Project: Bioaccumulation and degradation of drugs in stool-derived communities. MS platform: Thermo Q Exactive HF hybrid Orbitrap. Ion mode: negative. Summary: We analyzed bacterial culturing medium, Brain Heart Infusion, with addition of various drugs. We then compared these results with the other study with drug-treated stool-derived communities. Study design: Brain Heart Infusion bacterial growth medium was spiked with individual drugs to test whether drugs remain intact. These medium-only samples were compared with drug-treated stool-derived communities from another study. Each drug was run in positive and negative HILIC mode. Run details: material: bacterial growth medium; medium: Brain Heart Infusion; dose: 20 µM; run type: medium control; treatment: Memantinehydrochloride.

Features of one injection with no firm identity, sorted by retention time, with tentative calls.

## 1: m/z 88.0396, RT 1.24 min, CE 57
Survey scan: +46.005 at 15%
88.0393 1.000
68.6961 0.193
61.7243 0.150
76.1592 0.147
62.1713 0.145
The ion is C3H6NO2-. Possibly formed in the source.

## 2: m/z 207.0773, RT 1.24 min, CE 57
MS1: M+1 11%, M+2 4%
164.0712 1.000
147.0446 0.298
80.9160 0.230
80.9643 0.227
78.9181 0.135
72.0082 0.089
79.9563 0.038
[M-H]- of C10H12N2O3, probably N-carbamoylphenylalanine, NC(=O)NC(Cc1ccccc1)C(=O)O. Estimated probability 0.77.
Fragment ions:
72.0082 = C2H2NO2-
147.0446 = C9H7O2- (piece *C(Cc1ccccc1)C(=O)O)
164.0712 = C9H10NO2-
Structure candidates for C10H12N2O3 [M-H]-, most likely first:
N-carbamoylphenylalanine, NC(=O)NC(Cc1ccccc1)C(=O)O: 77%
not listed: 23%

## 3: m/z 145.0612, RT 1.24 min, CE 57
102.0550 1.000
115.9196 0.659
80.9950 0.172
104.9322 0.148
C5H9N2O3-; most likely C5H10N2O3 as [M-H]-. No structure assigned. This scan alone may not settle the call. Estimated probability 0.85. The spectrum may be mixed.
Fragment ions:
102.0550 = C4H8NO2-
Structure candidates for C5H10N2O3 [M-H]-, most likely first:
beta-Ureidoisobutyric acid, CC(CNC(N)=O)C(=O)O: 31%
4-Ureido-butyric acid, NC(=O)NCCCC(=O)O: 5%
not listed: 64%

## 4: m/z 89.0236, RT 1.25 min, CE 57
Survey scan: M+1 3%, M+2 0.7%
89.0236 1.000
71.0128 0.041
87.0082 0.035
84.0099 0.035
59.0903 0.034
Best ion formula, uncertain: C3H5O3-. Possibly formed in the source.

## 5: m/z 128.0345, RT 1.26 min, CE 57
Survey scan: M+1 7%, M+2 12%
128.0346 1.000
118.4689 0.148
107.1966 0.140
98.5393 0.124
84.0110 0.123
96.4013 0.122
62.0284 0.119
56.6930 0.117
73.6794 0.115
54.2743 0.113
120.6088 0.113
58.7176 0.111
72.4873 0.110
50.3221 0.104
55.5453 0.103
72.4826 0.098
Best ion formula, uncertain: C5H6NO3-. This scan alone may not settle the call. Some main peaks are unassigned, so the spectrum may be mixed.

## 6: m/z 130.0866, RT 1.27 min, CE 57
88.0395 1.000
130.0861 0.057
C6H12NO2-; most likely C6H13NO2 as [M-H]-. No structure assigned. This scan alone may not settle the call. Estimated probability 0.81. The spectrum may be mixed.
Fragment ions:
88.0395 = C3H6NO2-
130.0861 = C6H12NO2- precursor
Structure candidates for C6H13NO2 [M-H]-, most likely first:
Leucine, CC(C)CC(N)C(=O)O: 28%
2-(propan-2-ylamino)propanoic acid, CC(C)NC(C)C(=O)O: 9%
not listed: 63%

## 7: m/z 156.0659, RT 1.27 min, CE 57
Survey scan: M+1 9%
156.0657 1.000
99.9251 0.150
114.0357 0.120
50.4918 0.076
Best ion formula, uncertain: C7H10NO3-. This scan alone may not settle the call.

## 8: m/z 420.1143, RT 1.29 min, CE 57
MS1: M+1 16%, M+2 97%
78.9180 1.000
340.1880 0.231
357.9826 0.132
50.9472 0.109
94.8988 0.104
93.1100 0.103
Best ion formula, uncertain: C17H23BrN7O-. This scan alone may not settle the call. Estimated probability 0.80.
Fragment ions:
78.9180 = Br-
340.1880 = C17H22N7O-

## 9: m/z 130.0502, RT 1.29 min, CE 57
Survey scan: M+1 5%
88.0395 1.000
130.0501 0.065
The ion is C5H8NO3-. This scan alone may not settle the call. Estimated probability 0.97.
Fragment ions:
88.0395 = C3H6NO2-
130.0501 = C5H8NO3- precursor
Structure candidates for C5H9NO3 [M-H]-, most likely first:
N-acetylalanine, CC(=O)NC(C)C(=O)O: 19%
not listed: 81%

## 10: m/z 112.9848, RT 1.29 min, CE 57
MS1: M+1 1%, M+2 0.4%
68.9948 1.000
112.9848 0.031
[M-H]- of C2HF3O2, probably Trifluoroacetic acid, O=C(O)C(F)(F)F. Class: Carboxylic acids and derivatives. This scan alone may not settle the call. Estimated probability 0.77.
Fragment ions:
68.9948 = CF3-
112.9848 = C2F3O2- precursor
Structure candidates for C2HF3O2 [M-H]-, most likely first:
Trifluoroacetic acid, O=C(O)C(F)(F)F: 77%
not listed: 23%

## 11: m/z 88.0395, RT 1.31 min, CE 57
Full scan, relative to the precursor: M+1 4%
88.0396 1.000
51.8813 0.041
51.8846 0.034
Best ion formula, uncertain: C3H6NO2-. Possibly formed in the source.

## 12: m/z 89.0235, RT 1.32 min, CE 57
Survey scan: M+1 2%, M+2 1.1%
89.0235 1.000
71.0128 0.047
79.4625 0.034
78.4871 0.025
The ion is C3H5O3-. This scan alone may not settle the call.

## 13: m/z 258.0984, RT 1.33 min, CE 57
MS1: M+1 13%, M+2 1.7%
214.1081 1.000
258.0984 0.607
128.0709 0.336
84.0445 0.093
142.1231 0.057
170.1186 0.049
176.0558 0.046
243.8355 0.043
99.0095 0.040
Best ion formula, uncertain: C11H16NO6-. Estimated probability 0.52.
Fragment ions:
84.0445 = C4H6NO-
128.0709 = C6H10NO2-
142.1231 = C8H16NO-
170.1186 = C9H16NO2-
176.0558 = C6H10NO5-
214.1081 = C10H16NO4-
258.0984 = C11H16NO6- precursor
Structure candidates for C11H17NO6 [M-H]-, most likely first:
2-(oxane-2-carbonylamino)pentanedioic acid, O=C(O)CCC(NC(=O)C1CCCCO1)C(=O)O: 5%
O=C(O)CCC(C(=O)O)N1CCCCC1C(=O)O (in silico): 4%
2-[(2-methyloxolane-2-carbonyl)amino]pentanedioic acid, CC1(C(=O)NC(CCC(=O)O)C(=O)O)CCCO1: 4%
not listed: 87%

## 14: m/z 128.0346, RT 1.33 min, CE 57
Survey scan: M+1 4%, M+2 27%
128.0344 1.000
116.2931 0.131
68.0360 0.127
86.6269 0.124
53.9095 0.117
The ion is C5H6NO3-. This scan alone may not settle the call.

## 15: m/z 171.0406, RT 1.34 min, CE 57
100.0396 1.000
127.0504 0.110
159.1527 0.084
C6H7N2O4-; most likely C6H8N2O4 as [M-H]-. No structure assigned. Estimated probability 0.81.
Fragment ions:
100.0396 = C4H6NO2-
127.0504 = C5H7N2O2-
Structure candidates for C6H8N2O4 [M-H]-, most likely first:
hydantoin-5-propionic acid, O=C(O)CCC1NC(=O)NC1=O: 41%
5-methyl-4H-pyrazole-1,5-dicarboxylic acid, CC1(C(=O)O)CC=NN1C(=O)O: 7%
not listed: 52%
